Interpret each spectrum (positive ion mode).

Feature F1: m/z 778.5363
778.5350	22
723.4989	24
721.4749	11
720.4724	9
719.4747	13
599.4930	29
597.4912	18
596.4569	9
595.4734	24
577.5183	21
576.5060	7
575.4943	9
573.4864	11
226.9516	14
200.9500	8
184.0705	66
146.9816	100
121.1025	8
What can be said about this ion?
Ion formula C44H77NO8P+; adduct and structure open. Likely class: Glycerophospholipids. A better scan would help confirm this. (p = 0.93). RT 10.9 min.

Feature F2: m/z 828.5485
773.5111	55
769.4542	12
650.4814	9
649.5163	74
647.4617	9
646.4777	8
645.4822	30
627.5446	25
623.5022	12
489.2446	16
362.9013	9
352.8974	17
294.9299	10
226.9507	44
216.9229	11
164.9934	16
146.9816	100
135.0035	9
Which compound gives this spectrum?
C46H80NNaO8P+; most likely C46H80NO8P as [M+Na]+. No structure assigned. Likely class: Glycerophospholipids. A better scan would help confirm this. (p = 0.78). RT 10.8 min.

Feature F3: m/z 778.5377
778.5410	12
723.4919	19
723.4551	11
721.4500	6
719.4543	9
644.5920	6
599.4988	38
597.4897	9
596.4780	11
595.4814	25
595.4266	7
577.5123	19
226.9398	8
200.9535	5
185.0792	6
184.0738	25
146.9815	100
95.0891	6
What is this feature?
Ion formula C44H77NO8P+; adduct and structure open. Likely class: Glycerophospholipids. A better scan would help confirm this. (p = 0.91). RT 11.6 min.

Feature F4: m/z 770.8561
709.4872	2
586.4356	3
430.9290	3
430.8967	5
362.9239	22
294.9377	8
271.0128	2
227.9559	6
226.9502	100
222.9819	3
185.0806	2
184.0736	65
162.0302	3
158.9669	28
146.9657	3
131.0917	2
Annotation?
Probably not a sample metabolite as such: salt cluster ion, C11H7O18F6Na10+. A better scan would help confirm this. (p = 0.79). RT 11.3 min.

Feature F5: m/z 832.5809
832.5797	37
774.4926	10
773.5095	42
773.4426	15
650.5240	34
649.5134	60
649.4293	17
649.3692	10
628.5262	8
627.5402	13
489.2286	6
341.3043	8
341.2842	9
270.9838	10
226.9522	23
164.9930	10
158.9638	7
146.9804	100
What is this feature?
Ion formula probably C46H84NNaO8P+. Likely class: Glycerophospholipids. (p = 0.59). RT 11.1 min.

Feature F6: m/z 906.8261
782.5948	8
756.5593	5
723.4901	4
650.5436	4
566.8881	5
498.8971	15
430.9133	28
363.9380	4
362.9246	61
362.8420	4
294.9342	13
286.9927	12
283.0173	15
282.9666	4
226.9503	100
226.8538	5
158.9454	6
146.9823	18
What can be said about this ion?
Probably not a sample metabolite as such: salt cluster ion, C13H13O26Na14+. (p = 0.90). RT 11.4 min.

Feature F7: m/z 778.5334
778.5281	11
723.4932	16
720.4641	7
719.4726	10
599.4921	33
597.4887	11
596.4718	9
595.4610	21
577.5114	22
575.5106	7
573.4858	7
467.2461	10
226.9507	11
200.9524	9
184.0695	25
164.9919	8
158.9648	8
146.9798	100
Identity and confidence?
Ion formula probably C44H77NO8P+. A better scan would help confirm this. RT 11.4 min.

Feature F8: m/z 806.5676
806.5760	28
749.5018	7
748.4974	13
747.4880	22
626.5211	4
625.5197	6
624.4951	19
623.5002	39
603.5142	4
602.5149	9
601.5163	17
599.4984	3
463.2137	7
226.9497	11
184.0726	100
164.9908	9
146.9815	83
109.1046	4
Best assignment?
Fragment formulas: 747.4880 C41H73NaO8P+, 146.9815 C2H5NaO4P+. Ion formula probably C44H82NNaO8P+. Likely class: Glycerophospholipids. (p = 0.74). RT 11.2 min.

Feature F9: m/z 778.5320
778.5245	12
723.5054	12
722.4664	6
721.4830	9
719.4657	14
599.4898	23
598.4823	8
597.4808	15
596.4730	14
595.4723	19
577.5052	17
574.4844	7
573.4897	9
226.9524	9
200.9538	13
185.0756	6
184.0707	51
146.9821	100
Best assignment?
Peaks explained: 719.4657 C41H68O8P+, 596.4730 C35H67NO4P+, 184.0707 C5H15NO4P+, 146.9821 C4H4O4P+. Ion formula probably C44H77NO8P+. Likely class: Glycerophospholipids. (p = 0.66). RT 10.8 min.

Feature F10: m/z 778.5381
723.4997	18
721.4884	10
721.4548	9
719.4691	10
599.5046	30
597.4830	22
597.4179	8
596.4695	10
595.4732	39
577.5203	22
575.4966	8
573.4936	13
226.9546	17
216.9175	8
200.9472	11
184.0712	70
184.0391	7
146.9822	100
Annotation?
C44H77NO8P+; most likely C44H76NO8P as [M+H]+. No structure assigned. Likely class: Glycerophospholipids. (p = 0.76). RT 10.8 min.

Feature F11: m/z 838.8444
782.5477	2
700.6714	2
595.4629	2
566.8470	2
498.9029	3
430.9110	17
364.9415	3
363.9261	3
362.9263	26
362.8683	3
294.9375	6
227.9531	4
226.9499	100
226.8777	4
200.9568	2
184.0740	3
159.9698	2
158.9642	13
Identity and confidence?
Probably not a sample metabolite as such: salt cluster ion, C12H8O20F6Na11+. (p = 0.89). RT 11.5 min.

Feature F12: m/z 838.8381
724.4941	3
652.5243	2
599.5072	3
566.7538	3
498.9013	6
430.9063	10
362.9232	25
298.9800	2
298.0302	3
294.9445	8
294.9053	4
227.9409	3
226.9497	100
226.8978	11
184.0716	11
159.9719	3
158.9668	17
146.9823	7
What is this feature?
Probably not a sample metabolite as such: salt cluster ion, C12H8O20F6Na11+. (p = 0.89). RT 11.4 min.

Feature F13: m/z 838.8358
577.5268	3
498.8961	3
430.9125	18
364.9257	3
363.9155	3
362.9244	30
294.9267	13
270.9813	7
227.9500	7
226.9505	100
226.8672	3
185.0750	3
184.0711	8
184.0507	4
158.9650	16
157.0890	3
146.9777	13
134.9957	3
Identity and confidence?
Probably not a sample metabolite as such: salt cluster ion, C12H8O20F6Na11+. (p = 0.89). RT 10.9 min.

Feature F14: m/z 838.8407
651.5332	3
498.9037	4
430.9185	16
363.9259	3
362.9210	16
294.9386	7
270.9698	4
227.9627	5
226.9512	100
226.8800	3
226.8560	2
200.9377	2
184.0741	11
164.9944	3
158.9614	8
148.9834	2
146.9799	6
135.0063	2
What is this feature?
Probably not a sample metabolite as such: salt cluster ion, C12H8O20F6Na11+. (p = 0.89). RT 10.9 min.

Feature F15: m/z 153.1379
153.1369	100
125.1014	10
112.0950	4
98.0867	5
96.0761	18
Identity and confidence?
Ion formula C9H17N2+; adduct and structure open. A better scan would help confirm this. RT 11.0 min.

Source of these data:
Source given for the study: animalia
Acquired on: maXis
Preparation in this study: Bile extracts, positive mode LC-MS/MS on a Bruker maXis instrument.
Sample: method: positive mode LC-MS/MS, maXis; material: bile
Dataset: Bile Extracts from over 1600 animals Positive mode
